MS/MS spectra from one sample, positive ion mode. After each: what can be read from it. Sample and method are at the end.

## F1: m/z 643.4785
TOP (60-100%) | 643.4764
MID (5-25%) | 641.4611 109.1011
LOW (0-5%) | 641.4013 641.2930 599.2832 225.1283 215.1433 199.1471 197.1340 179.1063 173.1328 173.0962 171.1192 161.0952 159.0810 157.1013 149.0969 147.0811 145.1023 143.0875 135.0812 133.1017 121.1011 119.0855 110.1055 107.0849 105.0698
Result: Low-mass fragments fit 173.1328 C13H17+, 157.1013 C12H13+, 149.0969 C10H13O+, 135.0812 C9H11O+, 133.1017 C10H13+, 121.1011 C9H13+, 119.0855 C9H11+, 109.1011 C8H13+, 107.0849 C8H11+, 105.0698 C8H9+. Retention time: 25.5 min.

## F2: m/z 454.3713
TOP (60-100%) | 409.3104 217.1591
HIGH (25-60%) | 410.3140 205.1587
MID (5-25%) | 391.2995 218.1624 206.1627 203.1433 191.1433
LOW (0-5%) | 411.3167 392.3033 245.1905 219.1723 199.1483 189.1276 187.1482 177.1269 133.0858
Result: Tentative composition C30H48NO2+. Confidence 0.53. Retention time: 25.7 min.
Assigned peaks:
  177.1269 C12H17O+
  191.1433 C13H19O+
  203.1433 C14H19O+
  205.1587 C14H21O+
  217.1591 C15H21O+
  391.2995 C28H39O+
  409.3104 C28H41O2+

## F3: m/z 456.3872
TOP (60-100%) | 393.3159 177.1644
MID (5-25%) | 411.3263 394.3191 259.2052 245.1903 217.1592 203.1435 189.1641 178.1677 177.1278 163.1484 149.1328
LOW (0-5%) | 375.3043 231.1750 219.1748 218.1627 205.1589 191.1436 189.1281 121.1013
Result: Tentative composition C30H50NO2+. Confidence 0.80. Retention time: 26.0 min.
Assigned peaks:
  149.1328 C11H17+
  163.1484 C12H19+
  177.1278 C12H17O+
  177.1644 C13H21+
  189.1641 C14H21+
  191.1436 C13H19O+
  203.1435 C14H19O+
  205.1589 C14H21O+
  217.1592 C15H21O+
  245.1903 C17H25O+
  259.2052 C18H27O+
  375.3043 C28H39+
  393.3159 C28H41O+
  411.3263 C28H43O2+

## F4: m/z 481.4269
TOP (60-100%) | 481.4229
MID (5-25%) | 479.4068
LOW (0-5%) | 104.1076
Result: Composition C28H58NaO4+; not identified further. This ion alone may not settle the call. Retention time: 26.1 min.

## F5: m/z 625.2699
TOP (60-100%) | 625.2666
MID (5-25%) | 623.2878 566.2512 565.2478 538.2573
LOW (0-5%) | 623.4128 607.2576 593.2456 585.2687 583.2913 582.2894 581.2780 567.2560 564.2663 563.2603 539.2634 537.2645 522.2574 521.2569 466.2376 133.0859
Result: Tentative composition C35H37N4O7+. Confidence 0.77. Retention time: 26.2 min.
Assigned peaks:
  466.2376 C31H32NO3+
  521.2569 C32H33N4O3+
  565.2478 C33H33N4O5+
  581.2780 C34H37N4O5+
  607.2576 C35H35N4O6+
  625.2666 C35H37N4O7+ precursor

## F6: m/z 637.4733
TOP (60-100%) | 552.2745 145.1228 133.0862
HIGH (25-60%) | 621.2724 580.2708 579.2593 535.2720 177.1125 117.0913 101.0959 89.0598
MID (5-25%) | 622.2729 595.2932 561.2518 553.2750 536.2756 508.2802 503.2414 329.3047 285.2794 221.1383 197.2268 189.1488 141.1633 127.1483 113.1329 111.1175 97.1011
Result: Low-mass fragments fit 145.1228 C8H17O2+, 141.1633 C10H21+, 133.0862 C6H13O3+, 127.1483 C9H19+, 117.0913 C6H13O2+, 113.1329 C8H17+, 111.1175 C8H15+, 97.1011 C7H13+, 89.0598 C4H9O2+. Possible markers: 133.0862 (polyethylene glycol unit), 89.0598 (polyethylene glycol unit). Retention time: 26.8 min.

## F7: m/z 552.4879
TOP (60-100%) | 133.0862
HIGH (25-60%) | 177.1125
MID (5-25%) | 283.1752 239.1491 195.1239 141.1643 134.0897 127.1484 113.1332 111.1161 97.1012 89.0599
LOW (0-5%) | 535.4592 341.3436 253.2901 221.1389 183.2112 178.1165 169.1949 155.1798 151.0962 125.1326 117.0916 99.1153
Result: Tentatively CCCCCCCCCCCCCCCCCCOCCOCCOCCOCCOCCOCCO or a related isomer (C30H62O7, [M+NH4]+). Confidence 0.54. Retention time: 27.1 min.
Assigned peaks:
  97.1012 C7H13+
  111.1161 C8H15+
  113.1332 C8H17+
  117.0916 C6H13O2+
  127.1484 C9H19+
  141.1643 C10H21+
  239.1491 C10H23O6+
  283.1752 C12H27O7+
  535.4592 C30H63O7+
Chance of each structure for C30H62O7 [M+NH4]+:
  CCCCCCCCCCCCCCCCCCOCCOCCOCCOCCOCCOCCO (54%)
  none of these (46%)

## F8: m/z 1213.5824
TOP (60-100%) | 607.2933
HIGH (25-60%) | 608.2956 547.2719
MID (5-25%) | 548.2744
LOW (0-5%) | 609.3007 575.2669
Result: Tentative composition C72H77N8O10+. Some main peaks are unassigned, so the spectrum may be mixed. Retention time: 27.5 min.

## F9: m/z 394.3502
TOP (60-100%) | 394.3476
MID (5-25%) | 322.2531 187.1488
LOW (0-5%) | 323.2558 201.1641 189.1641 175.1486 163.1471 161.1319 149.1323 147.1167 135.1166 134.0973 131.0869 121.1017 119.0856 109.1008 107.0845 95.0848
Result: [M+H]+ of C28H43N; best candidate, uncertain: DODPA, CC(C)(C)CC(C)(C)c1ccc(Nc2ccc(C(C)(C)CC(C)(C)C)cc2)cc1. Confidence 0.67. Retention time: 27.7 min.
Assigned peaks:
  95.0848 C7H11+
  109.1008 C8H13+
  119.0856 C9H11+
  121.1017 C9H13+
  134.0973 C9H12N+
  135.1166 C10H15+
  147.1167 C11H15+
  149.1323 C11H17+
  161.1319 C12H17+
  175.1486 C13H19+
  187.1488 C14H19+
  189.1641 C14H21+
  201.1641 C15H21+
  322.2531 C23H32N+
  394.3476 C28H44N+ precursor
Chance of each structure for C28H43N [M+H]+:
  DODPA, CC(C)(C)CC(C)(C)c1ccc(Nc2ccc(C(C)(C)CC(C)(C)C)cc2)cc1 (67%)
  none of these (33%)

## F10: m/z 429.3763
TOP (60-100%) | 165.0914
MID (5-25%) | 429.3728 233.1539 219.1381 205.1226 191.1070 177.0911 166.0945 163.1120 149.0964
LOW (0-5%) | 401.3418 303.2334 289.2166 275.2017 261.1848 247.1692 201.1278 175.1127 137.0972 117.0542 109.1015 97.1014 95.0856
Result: Likely formula C29H48O2 ([M+H]+, ion C29H49O2+). Class: Prenol lipids. Confidence 0.72. Retention time: 27.8 min.
Assigned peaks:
  149.0964 C10H13O+
  163.1120 C11H15O+
  165.0914 C10H13O2+
  175.1127 C12H15O+
  177.0911 C11H13O2+
  191.1070 C12H15O2+
  205.1226 C13H17O2+
  219.1381 C14H19O2+
  233.1539 C15H21O2+
  429.3728 C29H49O2+ precursor
Chance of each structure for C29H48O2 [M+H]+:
  C=C(C)CCCC(C)CCCC(C)CCCC1(C)CCc2c(C)c(O)c(C)c(C)c2O1 (30%)
  C=C(C)C(CCC(C)CCCC(C)C)CCC1(C)CCc2c(C)c(O)c(C)c(C)c2O1 (3%)
  none of these (67%)

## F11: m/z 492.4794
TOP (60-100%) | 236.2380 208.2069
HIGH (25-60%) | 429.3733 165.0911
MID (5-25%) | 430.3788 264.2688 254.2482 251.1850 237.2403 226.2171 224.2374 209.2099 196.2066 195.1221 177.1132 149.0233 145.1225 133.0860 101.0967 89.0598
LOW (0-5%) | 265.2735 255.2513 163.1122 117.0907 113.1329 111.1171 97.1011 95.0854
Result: Low-mass fragments fit 145.1225 C8H17O2+, 133.0860 C6H13O3+, 101.0967 C6H13O+, 89.0598 C4H9O2+. Possible markers: 133.0860 (polyethylene glycol unit). Retention time: 27.8 min.

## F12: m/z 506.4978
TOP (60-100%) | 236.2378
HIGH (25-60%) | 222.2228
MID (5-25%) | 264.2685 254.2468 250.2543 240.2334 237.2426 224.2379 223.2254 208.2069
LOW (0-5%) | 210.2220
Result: Likely the lipid Cer 33:1;O2 (C33H65NO3, [M+H-H2O]+). Confidence 0.77. Retention time: 28.1 min.
Assigned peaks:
  208.2069 C14H26N+
  210.2220 C14H28N+
  222.2228 C15H28N+
  224.2379 C15H30N+
  236.2378 C16H30N+
  240.2334 C15H30NO+
  250.2543 C17H32N+
  254.2468 C16H32NO+
  264.2685 C18H34N+

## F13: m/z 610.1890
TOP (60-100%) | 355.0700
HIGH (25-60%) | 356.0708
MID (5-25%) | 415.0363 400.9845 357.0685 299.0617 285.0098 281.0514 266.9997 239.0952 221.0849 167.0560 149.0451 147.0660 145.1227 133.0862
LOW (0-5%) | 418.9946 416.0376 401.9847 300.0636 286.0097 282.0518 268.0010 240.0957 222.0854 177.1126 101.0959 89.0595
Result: Low-mass fragments fit 145.1227 C8H17O2+, 133.0862 C6H13O3+. Retention time: 28.3 min.

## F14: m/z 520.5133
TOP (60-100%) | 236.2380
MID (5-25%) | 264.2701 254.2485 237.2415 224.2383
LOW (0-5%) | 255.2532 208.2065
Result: A weak lead: Cer 34:1;O2, C34H67NO3, [M+H-H2O]+. Confidence 0.69. Retention time: 28.4 min.
Assigned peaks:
  224.2383 C15H30N+
  236.2380 C16H30N+
  254.2485 C16H32NO+
  264.2701 C18H34N+

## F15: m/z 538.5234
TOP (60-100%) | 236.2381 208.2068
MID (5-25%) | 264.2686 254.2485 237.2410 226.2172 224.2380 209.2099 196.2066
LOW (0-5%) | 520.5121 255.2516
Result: A weak lead: Cer 34:1;O2, C34H67NO3, [M+H]+. This ion alone may not settle the call. Confidence 0.53. Retention time: 28.5 min.
Assigned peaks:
  196.2066 C13H26N+
  208.2068 C14H26N+
  224.2380 C15H30N+
  226.2172 C14H28NO+
  236.2381 C16H30N+
  254.2485 C16H32NO+
  264.2686 C18H34N+

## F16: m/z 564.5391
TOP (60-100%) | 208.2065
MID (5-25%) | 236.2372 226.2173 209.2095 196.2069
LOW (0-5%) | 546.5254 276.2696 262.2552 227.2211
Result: A weak lead: Cer 36:2;O2, C36H69NO3, [M+H]+. Confidence 0.64. Retention time: 28.7 min.
Assigned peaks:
  196.2069 C13H26N+
  208.2065 C14H26N+
  226.2173 C14H28NO+
  236.2372 C16H30N+

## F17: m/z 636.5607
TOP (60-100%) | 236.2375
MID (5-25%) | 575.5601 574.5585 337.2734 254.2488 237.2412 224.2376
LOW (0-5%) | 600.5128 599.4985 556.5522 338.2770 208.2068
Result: Tentative composition C39H74NO5+. Confidence 0.73. Retention time: 29.4 min.
Assigned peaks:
  224.2376 C15H30N+
  236.2375 C16H30N+
  254.2488 C16H32NO+
  337.2734 C21H37O3+
  574.5585 C38H72NO2+

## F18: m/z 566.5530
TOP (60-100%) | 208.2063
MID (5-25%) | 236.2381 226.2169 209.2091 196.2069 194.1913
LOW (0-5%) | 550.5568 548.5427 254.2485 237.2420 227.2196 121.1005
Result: A weak lead: Cer 36:1;O2, C36H71NO3, [M+H]+. Confidence 0.63. Retention time: 29.4 min.
Assigned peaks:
  194.1913 C13H24N+
  196.2069 C13H26N+
  208.2063 C14H26N+
  226.2169 C14H28NO+
  236.2381 C16H30N+

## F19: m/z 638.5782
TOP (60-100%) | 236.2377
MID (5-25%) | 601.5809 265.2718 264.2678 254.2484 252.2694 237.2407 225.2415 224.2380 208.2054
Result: Tentative formulas, best first: C39H76NO5+ 0.80. Top candidate: [M+NH4]+ of C39H72O5. If C39H76NO5+: peaks explained: 264.2678 C18H34N+, 254.2484 C16H32NO+, 252.2694 C17H34N+, 236.2377 C16H30N+, 224.2380 C15H30N+, 208.2054 C14H26N+. Retention time: 29.9 min.

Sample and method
Source given for the study: freshwater phytoplankton environmental sample
Acquired on: impact
Material: plankton net biomass from pond surface water
Setting: eutrophic fishpond
Extract: 75% methanol in water
Method: C18 reversed-phase, ESI positive, Bruker Impact HD QTOF
Project: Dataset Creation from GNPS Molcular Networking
Tags: cyanobacteria, cyanopeptides, eutrophication, harmful bloom
MassIVE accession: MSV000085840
